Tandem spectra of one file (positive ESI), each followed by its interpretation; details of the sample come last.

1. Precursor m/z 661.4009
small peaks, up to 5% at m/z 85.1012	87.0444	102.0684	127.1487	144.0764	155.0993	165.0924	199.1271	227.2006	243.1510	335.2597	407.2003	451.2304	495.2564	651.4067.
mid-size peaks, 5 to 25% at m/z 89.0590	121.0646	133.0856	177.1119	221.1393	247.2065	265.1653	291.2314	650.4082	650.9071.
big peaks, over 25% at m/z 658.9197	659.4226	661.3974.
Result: Best ion formula, uncertain: C30H61O15+. tR 6.2 min.

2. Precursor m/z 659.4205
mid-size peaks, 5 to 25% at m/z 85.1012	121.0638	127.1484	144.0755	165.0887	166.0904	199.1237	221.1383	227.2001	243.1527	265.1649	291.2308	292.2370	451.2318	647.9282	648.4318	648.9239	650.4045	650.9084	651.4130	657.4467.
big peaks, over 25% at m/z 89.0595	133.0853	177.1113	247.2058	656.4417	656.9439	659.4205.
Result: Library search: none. Formula: undetermined. By mass alone: 144.0755 C5H10N3O2+, 127.1484 C9H19+, 89.0595 C4H9O2+, 85.1012 C6H13+. tR 6.2 min.

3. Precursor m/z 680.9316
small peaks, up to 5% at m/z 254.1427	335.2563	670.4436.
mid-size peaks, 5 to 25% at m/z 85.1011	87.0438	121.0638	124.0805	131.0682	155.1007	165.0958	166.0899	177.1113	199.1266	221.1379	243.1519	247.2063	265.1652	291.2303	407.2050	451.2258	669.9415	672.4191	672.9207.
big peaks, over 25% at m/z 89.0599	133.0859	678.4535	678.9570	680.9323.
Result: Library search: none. Formula: undetermined. By mass alone: 133.0859 C6H13O3+, 89.0599 C4H9O2+, 87.0438 C4H7O2+, 85.1011 C6H13+. tR 6.2 min.

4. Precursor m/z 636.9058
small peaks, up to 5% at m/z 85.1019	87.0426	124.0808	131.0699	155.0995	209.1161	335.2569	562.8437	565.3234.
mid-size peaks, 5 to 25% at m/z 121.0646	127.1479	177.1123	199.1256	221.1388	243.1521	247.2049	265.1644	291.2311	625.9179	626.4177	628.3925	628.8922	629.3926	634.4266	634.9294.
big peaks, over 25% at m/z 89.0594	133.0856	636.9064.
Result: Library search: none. Formula: undetermined. By mass alone: 127.1479 C9H19+, 89.0594 C4H9O2+. tR 6.3 min.

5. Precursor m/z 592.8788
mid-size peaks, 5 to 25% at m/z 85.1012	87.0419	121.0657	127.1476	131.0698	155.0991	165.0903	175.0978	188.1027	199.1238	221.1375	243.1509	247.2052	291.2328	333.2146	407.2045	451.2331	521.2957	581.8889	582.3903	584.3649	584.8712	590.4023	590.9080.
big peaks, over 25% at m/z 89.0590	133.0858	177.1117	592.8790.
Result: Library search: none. Formula: undetermined. By mass alone: 133.0858 C6H13O3+, 127.1476 C9H19+, 89.0590 C4H9O2+, 85.1012 C6H13+. tR 6.3 min.

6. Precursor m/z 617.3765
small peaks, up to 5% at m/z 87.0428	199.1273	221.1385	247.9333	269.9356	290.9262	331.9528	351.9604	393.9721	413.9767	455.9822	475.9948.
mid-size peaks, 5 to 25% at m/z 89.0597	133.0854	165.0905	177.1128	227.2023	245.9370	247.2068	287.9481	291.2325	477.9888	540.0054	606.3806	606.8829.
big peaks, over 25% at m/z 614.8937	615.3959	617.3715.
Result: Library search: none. Formula: undetermined. By mass alone: 89.0597 C4H9O2+. tR 6.3 min.

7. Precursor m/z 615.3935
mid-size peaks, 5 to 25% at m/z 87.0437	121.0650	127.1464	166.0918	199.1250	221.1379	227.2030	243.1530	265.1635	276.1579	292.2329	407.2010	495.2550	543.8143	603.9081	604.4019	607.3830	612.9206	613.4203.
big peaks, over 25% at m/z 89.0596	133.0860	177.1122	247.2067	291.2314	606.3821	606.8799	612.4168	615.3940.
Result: Best ion formula, uncertain: C29H59O13+. This scan alone may not settle the call. tR 6.3 min.

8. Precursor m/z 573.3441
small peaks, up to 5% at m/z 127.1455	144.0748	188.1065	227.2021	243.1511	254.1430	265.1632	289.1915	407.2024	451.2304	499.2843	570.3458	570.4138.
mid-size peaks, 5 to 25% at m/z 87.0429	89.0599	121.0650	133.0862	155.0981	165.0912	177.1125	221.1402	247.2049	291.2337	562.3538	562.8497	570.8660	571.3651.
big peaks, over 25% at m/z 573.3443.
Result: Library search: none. Formula: undetermined. By mass alone: 133.0862 C6H13O3+, 121.0650 C8H9O+, 89.0599 C4H9O2+, 87.0429 C4H7O2+. tR 6.3 min.

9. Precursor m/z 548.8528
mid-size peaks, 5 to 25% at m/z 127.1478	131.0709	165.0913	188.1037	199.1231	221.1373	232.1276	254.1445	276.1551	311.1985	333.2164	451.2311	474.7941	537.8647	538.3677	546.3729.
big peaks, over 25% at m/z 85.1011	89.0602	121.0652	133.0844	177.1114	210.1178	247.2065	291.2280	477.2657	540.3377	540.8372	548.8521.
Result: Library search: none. Formula: undetermined. By mass alone: 165.0913 C10H13O2+, 131.0709 C6H11O3+, 127.1478 C9H19+, 121.0652 C8H9O+, 89.0602 C4H9O2+, 85.1011 C6H13+. tR 6.3 min.

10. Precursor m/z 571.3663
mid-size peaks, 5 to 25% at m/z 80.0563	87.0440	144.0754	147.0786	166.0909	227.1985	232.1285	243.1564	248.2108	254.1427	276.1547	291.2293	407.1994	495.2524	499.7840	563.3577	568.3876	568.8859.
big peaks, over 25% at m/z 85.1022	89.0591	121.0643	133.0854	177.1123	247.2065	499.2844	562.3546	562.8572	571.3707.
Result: Composition C27H55O12+; not identified further. This scan alone may not settle the call. tR 6.3 min.

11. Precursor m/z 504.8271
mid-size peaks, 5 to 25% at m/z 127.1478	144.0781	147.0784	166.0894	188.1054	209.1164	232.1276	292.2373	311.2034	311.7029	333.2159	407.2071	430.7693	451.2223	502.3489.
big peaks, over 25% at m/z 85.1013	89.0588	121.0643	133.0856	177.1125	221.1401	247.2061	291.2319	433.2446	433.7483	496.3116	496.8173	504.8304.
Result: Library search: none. Formula: undetermined. By mass alone: 127.1478 C9H19+, 89.0588 C4H9O2+, 85.1013 C6H13+. tR 6.3 min.

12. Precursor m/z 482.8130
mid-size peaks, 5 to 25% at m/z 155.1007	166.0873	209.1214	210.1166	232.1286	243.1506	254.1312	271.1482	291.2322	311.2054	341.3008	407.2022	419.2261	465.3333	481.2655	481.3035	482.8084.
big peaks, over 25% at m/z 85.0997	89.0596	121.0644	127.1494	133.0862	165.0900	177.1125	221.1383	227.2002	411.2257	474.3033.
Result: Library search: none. Formula: undetermined. By mass alone: 133.0862 C6H13O3+, 89.0596 C4H9O2+. tR 6.3 min.

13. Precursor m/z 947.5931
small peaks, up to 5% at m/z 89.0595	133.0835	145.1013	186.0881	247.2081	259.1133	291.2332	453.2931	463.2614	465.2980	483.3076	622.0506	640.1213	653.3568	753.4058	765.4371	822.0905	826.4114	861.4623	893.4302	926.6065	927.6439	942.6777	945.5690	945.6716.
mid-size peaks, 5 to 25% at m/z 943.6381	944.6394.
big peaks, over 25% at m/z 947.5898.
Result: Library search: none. Formula: undetermined. By mass alone: 145.1013 C11H13+, 89.0595 C4H9O2+. tR 6.3 min.

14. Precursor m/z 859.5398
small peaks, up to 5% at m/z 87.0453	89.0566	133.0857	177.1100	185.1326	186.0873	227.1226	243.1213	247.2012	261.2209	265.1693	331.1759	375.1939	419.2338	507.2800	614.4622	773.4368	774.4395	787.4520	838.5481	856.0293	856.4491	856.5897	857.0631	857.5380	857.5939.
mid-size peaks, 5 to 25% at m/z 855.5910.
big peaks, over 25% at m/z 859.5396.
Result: Best ion formula, uncertain: C43H80NaO15+. tR 6.3 min.

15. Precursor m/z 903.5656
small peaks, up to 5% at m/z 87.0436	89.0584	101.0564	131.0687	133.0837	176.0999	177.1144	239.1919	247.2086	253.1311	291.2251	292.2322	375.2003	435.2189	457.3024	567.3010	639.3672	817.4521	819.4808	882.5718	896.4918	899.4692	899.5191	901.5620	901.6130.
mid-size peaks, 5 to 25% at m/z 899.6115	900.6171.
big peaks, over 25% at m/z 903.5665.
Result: Best ion formula, uncertain: C45H84NaO16+. Another ion of the same compound would help confirm this. tR 6.3 min.

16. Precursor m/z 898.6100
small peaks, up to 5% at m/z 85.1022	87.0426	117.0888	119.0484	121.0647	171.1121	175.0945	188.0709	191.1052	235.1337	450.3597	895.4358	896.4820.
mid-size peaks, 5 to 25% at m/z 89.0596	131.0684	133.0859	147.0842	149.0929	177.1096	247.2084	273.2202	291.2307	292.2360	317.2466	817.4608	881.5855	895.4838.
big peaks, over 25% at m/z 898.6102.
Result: C45H88NO16+; most likely C45H84O16 as [M+NH4]+. No structure assigned. tR 6.3 min.

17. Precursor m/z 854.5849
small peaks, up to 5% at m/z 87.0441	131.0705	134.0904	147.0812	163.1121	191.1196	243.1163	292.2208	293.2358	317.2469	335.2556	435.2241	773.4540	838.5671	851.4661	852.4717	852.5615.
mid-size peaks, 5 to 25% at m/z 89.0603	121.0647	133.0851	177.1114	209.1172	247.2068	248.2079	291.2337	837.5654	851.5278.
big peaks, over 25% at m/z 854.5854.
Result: C43H84NO15+; most likely C43H80O15 as [M+NH4]+. No structure assigned. tR 6.3 min.

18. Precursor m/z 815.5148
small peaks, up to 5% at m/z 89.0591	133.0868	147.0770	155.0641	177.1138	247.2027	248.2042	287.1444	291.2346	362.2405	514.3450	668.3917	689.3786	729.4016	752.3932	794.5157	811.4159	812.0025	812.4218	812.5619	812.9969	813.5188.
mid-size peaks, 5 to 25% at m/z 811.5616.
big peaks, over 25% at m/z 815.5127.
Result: Best ion formula, uncertain: C41H76NaO14+. Another ion of the same compound would help confirm this. tR 6.3 min.

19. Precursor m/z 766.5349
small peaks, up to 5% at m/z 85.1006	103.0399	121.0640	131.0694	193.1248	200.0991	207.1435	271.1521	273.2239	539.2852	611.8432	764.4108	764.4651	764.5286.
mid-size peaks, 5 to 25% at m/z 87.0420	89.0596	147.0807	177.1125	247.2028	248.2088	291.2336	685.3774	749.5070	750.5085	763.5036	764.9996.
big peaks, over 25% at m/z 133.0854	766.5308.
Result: Best ion formula, uncertain: C39H76NO13+. This scan alone may not settle the call. tR 6.3 min.

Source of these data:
Organism or sample type: Homo sapiens
Mass spectrometer: maXis impact HD
Material: stool (fecal swab)
Method: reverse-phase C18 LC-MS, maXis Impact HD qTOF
Extract: 90% ethanol-water
Study: American Gut Phase 1 - Metabolomics
Accession: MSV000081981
